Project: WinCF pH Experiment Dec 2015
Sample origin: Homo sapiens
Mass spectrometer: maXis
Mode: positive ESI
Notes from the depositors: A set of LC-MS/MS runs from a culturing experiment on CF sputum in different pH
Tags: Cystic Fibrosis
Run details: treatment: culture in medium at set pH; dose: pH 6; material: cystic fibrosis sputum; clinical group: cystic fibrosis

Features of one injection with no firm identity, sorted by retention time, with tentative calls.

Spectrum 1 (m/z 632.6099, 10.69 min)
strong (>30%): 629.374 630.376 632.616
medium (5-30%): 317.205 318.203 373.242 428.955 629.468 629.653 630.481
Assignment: Formula: undetermined. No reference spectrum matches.

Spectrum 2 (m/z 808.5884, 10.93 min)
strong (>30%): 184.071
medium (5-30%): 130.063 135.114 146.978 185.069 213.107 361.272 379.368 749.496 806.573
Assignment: Formula: undetermined. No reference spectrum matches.

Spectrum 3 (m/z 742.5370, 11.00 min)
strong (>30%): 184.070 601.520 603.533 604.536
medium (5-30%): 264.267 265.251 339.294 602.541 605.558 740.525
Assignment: Ion formula probably C41H77NO8P+. Estimated probability 0.84.
Fragment ions: 264.267 C18H34N+ | 265.251 C18H33O+ | 601.520 C39H69O4+ | 603.533 C39H71O4+

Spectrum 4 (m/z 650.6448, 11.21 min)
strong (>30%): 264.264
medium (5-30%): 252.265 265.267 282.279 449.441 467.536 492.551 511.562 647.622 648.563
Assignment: Ion formula probably C42H84NO3+. This scan alone may not settle the call. Some main peaks are unassigned, so the spectrum may be mixed.

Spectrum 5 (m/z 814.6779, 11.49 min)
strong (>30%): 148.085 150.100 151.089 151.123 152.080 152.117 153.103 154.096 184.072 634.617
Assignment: Precursor loses C6H12O6 to 634.617. Low-mass fragments fit 151.123 C9H15N2+. Formula: undetermined. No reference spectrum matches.

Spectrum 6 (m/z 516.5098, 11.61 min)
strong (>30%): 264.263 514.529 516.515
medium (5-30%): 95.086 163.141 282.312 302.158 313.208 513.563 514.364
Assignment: Low-mass fragments fit 95.086 C7H11+. Formula: undetermined. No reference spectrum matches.

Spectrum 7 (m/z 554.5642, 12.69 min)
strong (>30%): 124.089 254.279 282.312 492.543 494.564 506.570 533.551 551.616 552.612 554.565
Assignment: Formula: undetermined. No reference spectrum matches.

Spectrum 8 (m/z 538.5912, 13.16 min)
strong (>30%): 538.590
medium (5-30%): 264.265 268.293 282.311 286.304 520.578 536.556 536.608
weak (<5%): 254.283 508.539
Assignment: Ion formula probably C36H76NO+. This scan alone may not settle the call.
